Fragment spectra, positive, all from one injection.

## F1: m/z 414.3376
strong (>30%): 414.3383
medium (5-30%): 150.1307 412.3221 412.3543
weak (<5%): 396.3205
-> The ion is C27H44NO2+. tR 4.4 min.

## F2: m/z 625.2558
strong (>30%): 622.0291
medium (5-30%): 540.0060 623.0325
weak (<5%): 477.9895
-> Tentative composition C36H37N2O8+. Some main peaks are unassigned, so the spectrum may be mixed. tR 4.4 min.

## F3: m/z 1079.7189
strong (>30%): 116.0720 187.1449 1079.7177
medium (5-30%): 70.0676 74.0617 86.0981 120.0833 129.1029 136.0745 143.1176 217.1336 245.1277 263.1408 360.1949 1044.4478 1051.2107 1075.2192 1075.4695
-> Fragments with one fitting formula: 129.1029 C6H13N2O+. tR 4.5 min.

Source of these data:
Source given for the study: food metagenome
Acquired on: maXis
Preparation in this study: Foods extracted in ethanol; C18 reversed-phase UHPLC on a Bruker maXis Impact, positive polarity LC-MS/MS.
Dose: 1x dilution
Extract: ethanol
Method: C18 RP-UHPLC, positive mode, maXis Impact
Material: food
Dataset: FOOD Project - Plate 1
MassIVE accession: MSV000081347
